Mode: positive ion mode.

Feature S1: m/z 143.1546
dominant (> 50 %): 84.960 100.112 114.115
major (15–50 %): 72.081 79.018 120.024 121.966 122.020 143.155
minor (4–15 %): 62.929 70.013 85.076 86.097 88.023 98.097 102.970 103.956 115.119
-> Ion C8H19N2+, likely [M+H]+ of C8H18N2; structure open. It comes off at 240 s.

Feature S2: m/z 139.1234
dominant (> 50 %): 139.123 [precursor]
major (15–50 %): 74.097 [C4H12N+ (C4H3N lost)]
minor (4–15 %): 56.965 70.065 [C4H8N+ (C4H7N lost)] 97.076 [C5H9N2+ (C3H6 lost)] 98.097 [C6H12N+ (C2H3N lost)] 109.029 111.092 [C6H11N2+ (C2H4 lost)] 111.968 113.964 116.972
trace (≤ 4 %): 72.937 81.034 91.887 91.890 95.086 [C7H11+ (CH4N2 lost)] 96.081 [C6H10N+ (C2H5N lost)] 97.065
-> Tentative composition C8H15N2+. The call may need more than this one scan. It comes off at 242 s.

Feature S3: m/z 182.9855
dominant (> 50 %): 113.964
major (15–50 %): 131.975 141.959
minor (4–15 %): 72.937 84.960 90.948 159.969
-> Reads as inorganic or metal-containing ion. It comes off at 243 s.

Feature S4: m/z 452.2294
dominant (> 50 %): 207.092 [C14H11N2+] 223.087 [C14H11N2O+] 235.098
major (15–50 %): 179.086 [C14H11+] 208.095 251.093 [C14H11N4O+] 307.144 [C19H19N2O2+]
minor (4–15 %): 81.070 [C6H9+] 84.081 [C5H10N+] 178.078 180.081 [C13H10N+] 190.066 [C14H8N+] 206.084 [C14H10N2+•] 226.086 [C14H12NO2+] 252.096 291.150 [C19H19N2O+] 308.148 322.167 [C18H20N5O+]
-> [M+H]+ of C24H29N5O4, probably Valeryl-4-hydroxyvalsartan, CC(O)CCC(=O)N(Cc1ccc(-c2ccccc2-c2nn[nH]n2)cc1)C(C(=O)O)C(C)C. It comes off at 244 s.
Candidates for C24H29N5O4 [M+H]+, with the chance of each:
- Valeryl-4-hydroxyvalsartan, CC(O)CCC(=O)N(Cc1ccc(-c2ccccc2-c2nn[nH]n2)cc1)C(C(=O)O)C(C)C, p=0.79
- CCCCC(=O)N(Cc1ccc(-c2ccccc2-c2nnn(O)n2)cc1)C(C(=O)O)C(C)C, p=0.07
- other, p=0.14

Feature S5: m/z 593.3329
dominant (> 50 %): 180.102 [C10H14NO2+] 344.173 [C19H24N2O4+•]
major (15–50 %): 303.170 [C17H23N2O3+] 343.166 [C19H23N2O4+] 345.178
minor (4–15 %): 55.055 [C4H7+] 124.076 [C7H10NO+] 126.091 [C7H12NO+] 144.012 152.175 158.828 285.161 [C17H21N2O2+] 301.155 [C17H21N2O3+] 510.441 593.327
-> Tentatively Urobilinogen, CCC1=C(C)C(Cc2[nH]c(Cc3[nH]c(CC4NC(=O)C(C)=C4CC)c(C)c3CCC(=O)O)c(CCC(=O)O)c2C)NC1=O (C33H44N4O6, [M+H]+). It comes off at 245 s.
Candidates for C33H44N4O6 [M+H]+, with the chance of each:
- Urobilinogen, CCC1=C(C)C(Cc2[nH]c(Cc3[nH]c(CC4NC(=O)C(C)=C4CC)c(C)c3CCC(=O)O)c(CCC(=O)O)c2C)NC1=O, p=0.58
- CCC=C(C)C(Cc1[nH]c(C=C2N=C(CC3NC(=O)C(C)=C3CC)C(C)=C2CCC(=O)O)c(CCC(=O)O)c1C)NC=O, p=0.05
- other, p=0.37

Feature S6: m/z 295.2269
dominant (> 50 %): 90.977 277.217 [C18H29O2+ (H2O lost)] 295.227 [precursor]
major (15–50 %): 67.055 [C5H7+] 71.086 [C5H11+] 81.070 [C6H9+] 93.070 [C7H9+] 95.086 [C7H11+] 99.081 [C6H11O+] 107.049 [C7H7O+] 107.086 [C8H11+] 109.101 [C8H13+] 121.065 [C8H9O+] 147.044 147.081 [C10H11O+] 151.112 [C10H15O+] 158.964 278.221
-> Ion C18H31O3+, likely [M+H]+ of C18H30O3; structure open. It comes off at 247 s.

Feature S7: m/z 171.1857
dominant (> 50 %): 100.112 [C6H14N+ (C4H9N lost)] 142.147
major (15–50 %): 89.071 113.107 [C6H13N2+ (C4H10 lost)] 150.014 171.186 [precursor]
minor (4–15 %): 72.045 72.081 [C4H10N+ (C6H13N lost)] 86.097 [C5H12N+ (C5H11N lost)] 88.953 101.115 109.101 111.081 122.020 128.144 [C8H18N+ (C2H5N lost)] 130.967 143.150 148.977
-> Ion C10H23N2+, likely [M+H]+ of C10H22N2; structure open. It comes off at 248 s.
Candidates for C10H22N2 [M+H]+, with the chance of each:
- N,N,N',N'-tetraethylethene-1,2-diamine, CCN(C=CN(CC)CC)CC, p=0.15
- other, p=0.85

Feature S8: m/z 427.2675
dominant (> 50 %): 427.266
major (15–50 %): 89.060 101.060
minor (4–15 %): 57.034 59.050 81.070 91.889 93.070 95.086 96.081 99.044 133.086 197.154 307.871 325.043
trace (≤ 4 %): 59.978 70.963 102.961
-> Small ions: 133.086 C6H13O3+, 101.060 C5H9O2+, 99.044 C5H7O2+, 96.081 C6H10N+, 95.086 C7H11+, 93.070 C7H9+, 89.060 C4H9O2+, 81.070 C6H9+, 59.050 C3H7O+, 57.034 C3H5O+. Possible markers: 133.086 (polyethylene glycol unit), 89.060 (polyethylene glycol unit). No formula scored well. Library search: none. It comes off at 249 s.

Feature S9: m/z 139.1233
dominant (> 50 %): 139.123 [precursor]
major (15–50 %): 74.097 [C4H12N+ (C4H3N lost)]
minor (4–15 %): 56.965 70.065 [C4H8N+ (C4H7N lost)] 81.034 98.097 [C6H12N+ (C2H3N lost)] 109.029 111.092 [C6H11N2+ (C2H4 lost)] 111.969 113.964 116.972
trace (≤ 4 %): 91.888 95.086 [C7H11+ (CH4N2 lost)] 97.065 97.076 [C5H9N2+ (C3H6 lost)] 116.966 121.040 125.108 [C7H13N2+ (CH2 lost)]
-> Tentative composition C8H15N2+. The call may need more than this one scan. It comes off at 253 s.

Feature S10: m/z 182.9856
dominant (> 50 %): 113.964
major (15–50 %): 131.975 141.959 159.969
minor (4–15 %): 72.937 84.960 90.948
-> Reads as inorganic or metal-containing ion. It comes off at 254 s.

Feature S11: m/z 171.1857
dominant (> 50 %): 100.112 [C6H14N+ (C4H9N lost)] 142.147
major (15–50 %): 89.071 113.108 [C6H13N2+ (C4H10 lost)] 150.014 171.186 [precursor]
minor (4–15 %): 72.045 72.081 [C4H10N+ (C6H13N lost)] 83.086 [C6H11+ (C4H12N2 lost)] 86.097 [C5H12N+ (C5H11N lost)] 88.953 111.081 122.019 128.144 [C8H18N+ (C2H5N lost)] 130.008 130.967 132.004 148.977
-> Ion C10H23N2+, likely [M+H]+ of C10H22N2; structure open. It comes off at 260 s.

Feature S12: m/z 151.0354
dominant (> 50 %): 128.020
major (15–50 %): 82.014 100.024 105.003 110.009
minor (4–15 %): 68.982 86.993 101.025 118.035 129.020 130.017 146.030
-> Probably not a sample metabolite as such: magnesium adduct ion, MgC5H7N2O2+. It comes off at 261 s.

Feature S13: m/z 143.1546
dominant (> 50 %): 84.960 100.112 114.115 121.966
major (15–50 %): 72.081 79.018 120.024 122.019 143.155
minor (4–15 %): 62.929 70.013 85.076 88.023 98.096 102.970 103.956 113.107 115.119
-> Ion C8H19N2+, likely [M+H]+ of C8H18N2; structure open. Much of the strong signal is not assigned to this ion. It comes off at 261 s.

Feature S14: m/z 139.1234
dominant (> 50 %): 139.123 [precursor]
major (15–50 %): 74.097 [C4H12N+ (C4H3N lost)]
minor (4–15 %): 56.965 70.066 [C4H8N+ (C4H7N lost)] 81.034 98.096 [C6H12N+ (C2H3N lost)] 109.029 111.092 [C6H11N2+ (C2H4 lost)] 113.964 116.972
trace (≤ 4 %): 72.937 95.086 [C7H11+ (CH4N2 lost)] 96.081 [C6H10N+ (C2H5N lost)] 97.065 97.076 [C5H9N2+ (C3H6 lost)] 111.968 121.040 124.112
-> Tentative composition C8H15N2+. The call may need more than this one scan. It comes off at 263 s.

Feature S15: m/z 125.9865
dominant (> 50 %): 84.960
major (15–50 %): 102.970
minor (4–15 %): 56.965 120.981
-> Probably not a sample metabolite as such: calcium adduct ion, CaC3H4NO2+. It comes off at 264 s.

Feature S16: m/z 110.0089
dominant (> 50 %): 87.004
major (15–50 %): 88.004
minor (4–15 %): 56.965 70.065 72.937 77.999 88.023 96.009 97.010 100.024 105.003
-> Probably not a sample metabolite as such: magnesium adduct ion, MgC3H4NO2+. It comes off at 264 s.

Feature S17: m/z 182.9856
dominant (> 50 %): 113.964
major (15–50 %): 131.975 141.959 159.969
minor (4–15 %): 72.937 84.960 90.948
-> Reads as inorganic or metal-containing ion. It comes off at 266 s.

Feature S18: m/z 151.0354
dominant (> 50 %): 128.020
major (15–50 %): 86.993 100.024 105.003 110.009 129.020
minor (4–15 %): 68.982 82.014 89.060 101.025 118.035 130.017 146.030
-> Probably not a sample metabolite as such: magnesium adduct ion, MgC5H7N2O2+. It comes off at 275 s.

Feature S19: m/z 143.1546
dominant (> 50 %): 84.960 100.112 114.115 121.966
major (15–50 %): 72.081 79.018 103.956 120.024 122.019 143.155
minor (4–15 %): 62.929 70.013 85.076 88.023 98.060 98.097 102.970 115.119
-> Ion C8H19N2+, likely [M+H]+ of C8H18N2; structure open. Much of the strong signal is not assigned to this ion. It comes off at 275 s.

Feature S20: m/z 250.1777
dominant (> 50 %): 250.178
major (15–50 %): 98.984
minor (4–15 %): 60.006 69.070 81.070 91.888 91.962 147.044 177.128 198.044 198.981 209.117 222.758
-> Composition C13H25NNaO2+; not identified further. Another ion of the same compound would help confirm this. It comes off at 277 s.

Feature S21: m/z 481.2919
dominant (> 50 %): 207.092 [C14H11N2+] 235.098 [C14H11N4+] 291.149 [C19H19N2O+]
major (15–50 %): 292.153 306.171 [C18H20N5+] 362.223 [C23H28N3O+] 435.248
minor (4–15 %): 180.081 [C13H10N+] 190.065 [C14H8N+] 194.097 [C14H12N+] 208.096 210.092 [C14H12NO+] 236.102 307.174 352.177 [C19H22N5O2+] 418.224 [C24H28N5O2+ (C2H9NO lost)] 436.252 437.262
-> Ion C26H37N6O3+, likely [M+NH4]+ of C26H33N5O3; structure open. It comes off at 279 s.
Candidates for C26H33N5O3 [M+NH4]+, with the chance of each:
- CCCCC(=O)N(Cc1ccc(-c2ccccc2-c2nn[nH]n2)cc1)C(C(=O)OCC)C(C)C, p=0.48
- CCCCC(=O)N(Cc1ccc(-c2ccccc2-c2nn[nH]n2)cc1)C(CCC)C(=O)OCC, p=0.03
- other, p=0.49

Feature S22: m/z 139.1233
dominant (> 50 %): 139.123 [precursor]
major (15–50 %): 74.097 [C4H12N+ (C4H3N lost)]
minor (4–15 %): 56.965 70.065 [C4H8N+ (C4H7N lost)] 81.034 97.076 [C5H9N2+ (C3H6 lost)] 98.097 [C6H12N+ (C2H3N lost)] 109.029 113.964 116.972
trace (≤ 4 %): 72.081 [C4H10N+ (C4H5N lost)] 72.937 96.081 [C6H10N+ (C2H5N lost)] 98.961 111.092 [C6H11N2+ (C2H4 lost)] 111.968 121.040 124.112
-> Tentative composition C8H15N2+. A better scan would help confirm this. It comes off at 288 s.

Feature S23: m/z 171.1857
dominant (> 50 %): 100.112 [C6H14N+ (C4H9N lost)] 142.147
major (15–50 %): 72.045 88.953 89.071 113.107 [C6H13N2+ (C4H10 lost)] 150.014 171.186 [precursor]
minor (4–15 %): 71.049 72.081 [C4H10N+ (C6H13N lost)] 83.086 [C6H11+ (C4H12N2 lost)] 109.101 111.081 122.020 128.144 [C8H18N+ (C2H5N lost)] 130.967 132.004 148.977
-> Ion C10H23N2+, likely [M+H]+ of C10H22N2; structure open. It comes off at 290 s.

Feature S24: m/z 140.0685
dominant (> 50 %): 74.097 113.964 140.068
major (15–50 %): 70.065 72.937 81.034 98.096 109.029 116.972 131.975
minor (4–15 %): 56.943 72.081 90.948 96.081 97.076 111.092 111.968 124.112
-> Small ions: 72.081 C4H10N+, 70.065 C4H8N+. Possible markers: 70.065 (proline immonium). No formula scored well. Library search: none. It comes off at 293 s.

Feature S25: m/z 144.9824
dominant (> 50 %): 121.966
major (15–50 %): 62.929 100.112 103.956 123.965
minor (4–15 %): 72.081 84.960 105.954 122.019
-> Reads as inorganic or metal-containing ion. A better scan would help confirm this. It comes off at 295 s.

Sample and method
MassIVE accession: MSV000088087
